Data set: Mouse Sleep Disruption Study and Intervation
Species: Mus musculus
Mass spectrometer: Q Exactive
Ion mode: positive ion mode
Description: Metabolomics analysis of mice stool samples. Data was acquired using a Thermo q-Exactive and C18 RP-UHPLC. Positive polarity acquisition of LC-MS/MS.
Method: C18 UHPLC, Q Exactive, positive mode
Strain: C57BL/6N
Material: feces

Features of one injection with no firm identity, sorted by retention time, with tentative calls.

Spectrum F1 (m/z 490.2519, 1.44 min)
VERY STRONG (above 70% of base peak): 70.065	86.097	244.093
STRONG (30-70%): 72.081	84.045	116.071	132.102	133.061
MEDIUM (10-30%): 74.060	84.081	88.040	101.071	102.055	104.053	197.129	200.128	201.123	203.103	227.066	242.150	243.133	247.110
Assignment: Small ions: 116.071 C5H10NO2+, 102.055 C4H8NO2+, 101.071 C4H9N2O+, 88.040 C3H6NO2+, 86.097 C5H12N+, 84.081 C5H10N+, 84.045 C4H6NO+, 74.060 C3H8NO+, 72.081 C4H10N+, 70.065 C4H8N+. Commonly read as 86.097 (leucine or isoleucine immonium), 84.081 (lysine or pipecolate immonium), 84.045 (glutamate or glutamine fragment), though other structures fit.

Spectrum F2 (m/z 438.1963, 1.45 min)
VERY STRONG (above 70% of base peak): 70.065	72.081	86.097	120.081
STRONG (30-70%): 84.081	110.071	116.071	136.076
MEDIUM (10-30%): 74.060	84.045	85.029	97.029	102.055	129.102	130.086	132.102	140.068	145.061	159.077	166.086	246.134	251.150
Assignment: Tentative composition C18H32NO11+. This ion alone may not settle the call.
Peak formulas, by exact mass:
85.029 C4H5O2+
97.029 C5H5O2+
166.086 C9H12NO2+
246.134 C11H20NO5+
251.150 C11H23O6+

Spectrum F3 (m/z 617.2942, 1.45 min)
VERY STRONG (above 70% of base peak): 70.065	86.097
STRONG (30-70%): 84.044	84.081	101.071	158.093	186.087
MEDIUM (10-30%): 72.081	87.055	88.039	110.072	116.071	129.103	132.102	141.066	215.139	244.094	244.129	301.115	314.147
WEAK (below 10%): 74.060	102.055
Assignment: Small ions: 141.066 C6H9N2O2+, 132.102 C6H14NO2+, 129.103 C6H13N2O+, 116.071 C5H10NO2+, 102.055 C4H8NO2+, 101.071 C4H9N2O+, 88.039 C3H6NO2+, 87.055 C3H7N2O+, 86.097 C5H12N+, 84.081 C5H10N+, 84.044 C4H6NO+, 74.060 C3H8NO+, 72.081 C4H10N+, 70.065 C4H8N+. Commonly read as 86.097 (leucine or isoleucine immonium), 84.081 (lysine or pipecolate immonium), 84.044 (glutamate or glutamine fragment), though other structures fit.

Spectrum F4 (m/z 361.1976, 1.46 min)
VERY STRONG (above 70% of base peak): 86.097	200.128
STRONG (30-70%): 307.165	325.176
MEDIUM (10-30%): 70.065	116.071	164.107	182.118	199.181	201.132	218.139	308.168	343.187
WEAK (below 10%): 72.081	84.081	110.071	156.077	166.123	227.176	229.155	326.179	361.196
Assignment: Ion C16H29N2O7+, likely [M+H]+ of C16H28N2O7; structure open. Likely class: Carboxylic acids and derivatives.
Peak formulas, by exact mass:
70.065 C4H8N+
72.081 C4H10N+
84.081 C5H10N+
86.097 C5H12N+
116.071 C5H10NO2+
164.107 C10H14NO+
166.123 C10H16NO+
182.118 C10H16NO2+
199.181 C11H23N2O+
200.128 C10H18NO3+
218.139 C10H20NO4+
227.176 C12H23N2O2+
229.155 C11H21N2O3+
307.165 C16H23N2O4+ (3 H2O lost)
325.176 C16H25N2O5+ (2 H2O lost)
343.187 C16H27N2O6+ (H2O lost)
361.196 C16H29N2O7+ precursor

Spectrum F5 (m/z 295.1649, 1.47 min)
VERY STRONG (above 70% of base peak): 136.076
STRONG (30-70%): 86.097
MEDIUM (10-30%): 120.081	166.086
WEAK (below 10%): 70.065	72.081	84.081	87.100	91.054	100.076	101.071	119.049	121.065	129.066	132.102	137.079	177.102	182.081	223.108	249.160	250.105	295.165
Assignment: Likely Ile-Tyr, CCC(C)C(N)C(=O)NC(Cc1ccc(O)cc1)C(=O)O or a close isomer (C15H22N2O4, [M+H]+). Likely class: Carboxylic acids and derivatives.
Peak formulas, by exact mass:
70.065 C4H8N+
84.081 C5H10N+
86.097 C5H12N+
101.071 C4H9N2O+
119.049 C8H7O+
136.076 C8H10NO+
166.086 C9H12NO2+
182.081 C9H12NO3+
295.165 C15H23N2O4+ precursor
Possible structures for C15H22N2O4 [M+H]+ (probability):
H-Leu-Tyr-OH, CC(C)CC(N)C(=O)NC(Cc1ccc(O)cc1)C(=O)O: 30%
Ile-Tyr, CCC(C)C(N)C(=O)NC(Cc1ccc(O)cc1)C(=O)O: 6%
H-Tyr-Leu-OH, CC(C)CC(NC(=O)C(N)Cc1ccc(O)cc1)C(=O)O: 6%
something else: 58%

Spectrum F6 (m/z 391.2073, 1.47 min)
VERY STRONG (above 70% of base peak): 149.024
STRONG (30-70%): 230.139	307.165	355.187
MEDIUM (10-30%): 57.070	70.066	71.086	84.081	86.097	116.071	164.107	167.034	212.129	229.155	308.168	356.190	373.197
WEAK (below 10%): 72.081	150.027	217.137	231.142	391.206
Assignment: Ion C17H31N2O8+, likely [M+H]+ of C17H30N2O8; structure open. Likely class: Carboxylic acids and derivatives. This scan alone may not settle the call.
Peak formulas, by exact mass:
57.070 C4H9+
70.066 C4H8N+
71.086 C5H11+
72.081 C4H10N+
84.081 C5H10N+
86.097 C5H12N+
116.071 C5H10NO2+
149.024 C8H5O3+
164.107 C10H14NO+
167.034 C8H7O4+
212.129 C11H18NO3+
229.155 C11H21N2O3+
230.139 C11H20NO4+
307.165 C16H23N2O4+ (CH8O4 lost)
355.187 C17H27N2O6+ (2 H2O lost)
373.197 C17H29N2O7+ (H2O lost)
391.206 C17H31N2O8+ precursor
Possible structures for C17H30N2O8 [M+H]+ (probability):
CC(C)CC(NCC(=O)C(O)C(O)C(O)CO)C(=O)N1CCCC1C(=O)O (in silico): 13%
something else: 87%

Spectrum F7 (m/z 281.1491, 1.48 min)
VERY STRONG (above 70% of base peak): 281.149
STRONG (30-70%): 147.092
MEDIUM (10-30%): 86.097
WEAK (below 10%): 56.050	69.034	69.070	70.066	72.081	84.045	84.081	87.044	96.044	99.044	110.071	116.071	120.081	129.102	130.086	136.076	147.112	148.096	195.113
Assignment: Tentative composition C14H21N2O4+.
Peak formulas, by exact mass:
70.066 C4H8N+
72.081 C4H10N+
84.045 C4H6NO+
84.081 C5H10N+
86.097 C5H12N+
87.044 C4H7O2+
96.044 C5H6NO+
116.071 C5H10NO2+
129.102 C6H13N2O+
130.086 C6H12NO2+
136.076 C8H10NO+
147.092 C9H11N2+
147.112 C6H15N2O2+
195.113 C10H15N2O2+ (C4H6O2 lost)
281.149 C14H21N2O4+ precursor

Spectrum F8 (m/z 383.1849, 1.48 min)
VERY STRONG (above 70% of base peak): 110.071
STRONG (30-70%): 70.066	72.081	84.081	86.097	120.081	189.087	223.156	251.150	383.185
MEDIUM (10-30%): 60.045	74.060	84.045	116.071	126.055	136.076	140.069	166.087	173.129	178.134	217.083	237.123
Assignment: Small ions: 173.129 C8H17N2O2+, 136.076 C8H10NO+, 126.055 C6H8NO2+, 116.071 C5H10NO2+, 110.071 C5H8N3+, 86.097 C5H12N+, 84.081 C5H10N+, 84.045 C4H6NO+, 74.060 C3H8NO+, 72.081 C4H10N+, 70.066 C4H8N+, 60.045 C2H6NO+. Commonly read as 136.076 (tyrosine immonium), 110.071 (histidine immonium), 86.097 (leucine or isoleucine immonium), though other structures fit.
